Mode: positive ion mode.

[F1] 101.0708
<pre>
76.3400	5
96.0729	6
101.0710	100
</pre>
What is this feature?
Ion formula probably C4H9N2O+. A better scan would help confirm this. Eluted at 350 s.

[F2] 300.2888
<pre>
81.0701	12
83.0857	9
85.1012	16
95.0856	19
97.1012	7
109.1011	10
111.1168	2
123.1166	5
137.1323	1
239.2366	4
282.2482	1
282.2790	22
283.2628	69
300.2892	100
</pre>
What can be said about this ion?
[M+H]+ of C18H37NO2; probably Palmitoylethanolamide, CCCCCCCCCCCCCCCC(=O)NCCO or a near isomer. Class: Organonitrogen compounds. (p = 0.76). Eluted at 351 s.
Assigned peaks: 300.2892 precursor; 283.2628 C18H35O2+ (loss of NH3); 282.2790 C18H36NO+ (loss of H2O); 239.2366 C16H31O+ (loss of C2H7NO); 123.1166 C9H15+; 109.1011 C8H13+; 97.1012 C7H13+; 95.0856 C7H11+; 85.1012 C6H13+; 83.0857 C6H11+; 81.0701 C6H9+
Chance of each structure for C18H37NO2 [M+H]+: Palmitoylethanolamide, CCCCCCCCCCCCCCCC(=O)NCCO 76%; 2-aminoethyl hexadecanoate, CCCCCCCCCCCCCCCC(=O)OCCN 4%; something else 20%

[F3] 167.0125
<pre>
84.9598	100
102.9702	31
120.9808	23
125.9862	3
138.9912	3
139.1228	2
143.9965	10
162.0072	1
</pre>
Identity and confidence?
Reads as inorganic or metal-containing ion. (p = 0.80). Eluted at 357 s.

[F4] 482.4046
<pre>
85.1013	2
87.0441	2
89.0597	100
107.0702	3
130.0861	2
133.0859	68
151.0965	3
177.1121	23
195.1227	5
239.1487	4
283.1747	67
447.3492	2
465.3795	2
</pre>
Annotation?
Likely formula C25H52O7 ([M+NH4]+, ion C25H56NO7+). Class: Organooxygen compounds. (p = 0.89). Eluted at 360 s.
Assigned peaks: 283.1747 C12H27O7+; 195.1227 C8H19O5+
Chance of each structure for C25H52O7 [M+NH4]+: CCCCCCCCCCCCCOCCOCCOCCOCCOCCOCCO 27%; CCCCCCCCCCCC(C)OCCOCCOCCOCCOCCOCCO (in silico) 8%; something else 65%

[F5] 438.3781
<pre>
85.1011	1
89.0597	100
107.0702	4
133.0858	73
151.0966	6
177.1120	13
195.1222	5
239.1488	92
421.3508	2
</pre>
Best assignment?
Likely formula C23H48O6 ([M+NH4]+, ion C23H52NO6+). Class: Organooxygen compounds. (p = 0.89). Eluted at 362 s.
Assigned peaks: 239.1488 C10H23O6+; 195.1222 C8H19O5+; 151.0966 C6H15O4+
Chance of each structure for C23H48O6 [M+NH4]+: 2-[2-[2-[2-(2-tridecoxyethoxy)ethoxy]ethoxy]ethoxy]ethanol, CCCCCCCCCCCCCOCCOCCOCCOCCOCCO 20%; CCCCCCCCCCCC(C)OCCOCCOCCOCCOCCO (in silico) 11%; something else 69%

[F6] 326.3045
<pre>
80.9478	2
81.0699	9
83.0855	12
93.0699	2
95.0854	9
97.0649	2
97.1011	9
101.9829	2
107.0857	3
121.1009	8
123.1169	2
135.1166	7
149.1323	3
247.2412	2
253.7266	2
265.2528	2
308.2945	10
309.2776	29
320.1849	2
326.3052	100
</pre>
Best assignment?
A weak lead: NAE 18:1, C20H39NO2, [M+H]+. (p = 0.52). Eluted at 364 s.
Assigned peaks: 326.3052 precursor; 309.2776 C20H37O2+ (loss of NH3); 308.2945 C20H38NO+ (loss of H2O); 265.2528 C18H33O+ (loss of C2H7NO); 247.2412 C18H31+ (loss of C2H9NO2); 149.1323 C11H17+; 135.1166 C10H15+; 123.1169 C9H15+; 121.1009 C9H13+; 107.0857 C8H11+; 97.1011 C7H13+; 97.0649 C6H9O+; 95.0854 C7H11+; 93.0699 C7H9+; 83.0855 C6H11+; 81.0699 C6H9+

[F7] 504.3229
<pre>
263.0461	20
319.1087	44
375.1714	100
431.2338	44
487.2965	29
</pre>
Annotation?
Tentatively CC(C)(C)c1cc2c(c(C(C)(C)C)c1)OP(=O)(O)Oc1c(cc(C(C)(C)C)cc1C(C)(C)C)C2 (C29H43O4P, [M+NH4]+). (p = 0.63). Eluted at 365 s.
Assigned peaks: 487.2965 C29H44O4P+ (loss of NH3); 431.2338 C25H36O4P+ (loss of C4H11N); 375.1714 C21H28O4P+; 319.1087 C17H20O4P+; 263.0461 C13H12O4P+
Chance of each structure for C29H43O4P [M+NH4]+: CC(C)(C)c1cc2c(c(C(C)(C)C)c1)OP(=O)(O)Oc1c(cc(C(C)(C)C)cc1C(C)(C)C)C2 63%; something else 37%

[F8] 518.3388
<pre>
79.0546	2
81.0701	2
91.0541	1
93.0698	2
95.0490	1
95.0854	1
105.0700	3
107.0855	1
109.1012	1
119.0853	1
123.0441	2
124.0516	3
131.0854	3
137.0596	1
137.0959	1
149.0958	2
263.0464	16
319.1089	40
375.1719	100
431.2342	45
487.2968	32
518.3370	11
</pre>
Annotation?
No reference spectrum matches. Candidate ion formulas, none certain: C30H49NO4P+ 0.29. Mass differences fit CH5N to 487.2968. Eluted at 366 s.

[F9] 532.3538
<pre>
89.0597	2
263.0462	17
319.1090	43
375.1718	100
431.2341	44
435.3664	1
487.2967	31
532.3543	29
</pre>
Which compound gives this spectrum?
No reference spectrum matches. Candidate ion formulas, none certain: C31H51NO4P+ 0.39. Mass differences fit C2H7N to 487.2967. Eluted at 367 s.

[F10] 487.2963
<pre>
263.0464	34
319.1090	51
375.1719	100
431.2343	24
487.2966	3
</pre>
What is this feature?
Tentatively CC(C)(C)c1cc2c(c(C(C)(C)C)c1)OP(=O)(O)Oc1c(cc(C(C)(C)C)cc1C(C)(C)C)C2 (C29H43O4P, [M+H]+). Class: Organic phosphoric acids and derivatives. (p = 0.54). Eluted at 367 s.
Assigned peaks: 487.2966 precursor; 431.2343 C25H36O4P+ (loss of C4H8); 375.1719 C21H28O4P+; 319.1090 C17H20O4P+; 263.0464 C13H12O4P+
Chance of each structure for C29H43O4P [M+H]+: CC(C)(C)c1cc2c(c(C(C)(C)C)c1)OP(=O)(O)Oc1c(cc(C(C)(C)C)cc1C(C)(C)C)C2 54%; CC(C)(C)c1ccc2c(C(C)(C)C)c1Cc1c(C(C)(C)C)ccc(c1C(C)(C)C)OP(=O)(O)O2 4%; COP1(=O)Oc2c(cc(C(C)(C)C)cc2C(C)(C)C)-c2cc(C(C)(C)C)cc(C(C)(C)C)c2O1 4%; CC(C)(C)c1cc2c(c(C(C)(C)C)c1)Cc1c(cc(C(C)(C)C)cc1C(C)(C)C)OP(=O)(O)O2 4%; something else 34%

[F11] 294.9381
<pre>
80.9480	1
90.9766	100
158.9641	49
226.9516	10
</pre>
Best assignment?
Reads as inorganic or metal-containing ion. (p = 0.80). Eluted at 373 s.

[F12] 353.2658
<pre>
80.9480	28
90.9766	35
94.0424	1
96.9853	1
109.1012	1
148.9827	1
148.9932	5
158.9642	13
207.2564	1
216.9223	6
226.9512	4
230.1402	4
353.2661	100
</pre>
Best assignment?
Ion formula C19H38NaO4+; adduct and structure open. A better scan would help confirm this. Eluted at 378 s.

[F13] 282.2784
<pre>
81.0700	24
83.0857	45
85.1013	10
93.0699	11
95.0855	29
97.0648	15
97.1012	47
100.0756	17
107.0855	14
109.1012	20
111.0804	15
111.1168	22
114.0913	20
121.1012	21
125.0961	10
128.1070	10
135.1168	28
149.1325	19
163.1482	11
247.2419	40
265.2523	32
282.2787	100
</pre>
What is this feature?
A weak lead: FA 18:1 amide, C18H35NO, [M+H]+. (p = 0.52). Eluted at 378 s.
Assigned peaks: 282.2787 precursor; 265.2523 C18H33O+ (loss of NH3); 247.2419 C18H31+ (loss of H2O + NH3); 149.1325 C11H17+; 135.1168 C10H15+; 128.1070 C7H14NO+; 125.0961 C8H13O+; 121.1012 C9H13+; 114.0913 C6H12NO+; 111.1168 C8H15+; 111.0804 C7H11O+; 109.1012 C8H13+; 107.0855 C8H11+; 100.0756 C5H10NO+; 97.1012 C7H13+; 97.0648 C6H9O+; 95.0855 C7H11+; 93.0699 C7H9+; 85.1013 C6H13+; 83.0857 C6H11+; 81.0700 C6H9+

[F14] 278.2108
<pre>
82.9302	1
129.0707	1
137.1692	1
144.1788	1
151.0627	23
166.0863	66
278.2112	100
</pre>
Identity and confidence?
[M+H]+ of C17H27NO2; probably 2-Ethylhexyl 4-(dimethylamino)benzoate, CCCCC(CC)COC(=O)c1ccc(N(C)C)cc1 or a near isomer. Class: Benzene and substituted derivatives. (p = 0.81). Eluted at 378 s.
Assigned peaks: 278.2112 precursor; 166.0863 C9H12NO2+; 151.0627 C8H9NO2+•
Chance of each structure for C17H27NO2 [M+H]+: 2-Ethylhexyl 4-(dimethylamino)benzoate, CCCCC(CC)COC(=O)c1ccc(N(C)C)cc1 30%; octyl 4-(dimethylamino)benzoate, CCCCCCCCOC(=O)c1ccc(N(C)C)cc1 6%; something else 64%

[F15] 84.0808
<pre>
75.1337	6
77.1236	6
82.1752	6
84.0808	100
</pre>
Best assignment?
Ion formula C5H10N+; adduct and structure open. A better scan would help confirm this. Eluted at 381 s.

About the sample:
Species: Homo sapiens
Acquired on: Q Exactive
Clinical group: no disease reported
Material: tooth powder
Extract: methanol-water (1:1)
Method: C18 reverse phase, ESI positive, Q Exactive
Dataset: phase2 1000 teeth
Keywords: Teeth, Stains
MassIVE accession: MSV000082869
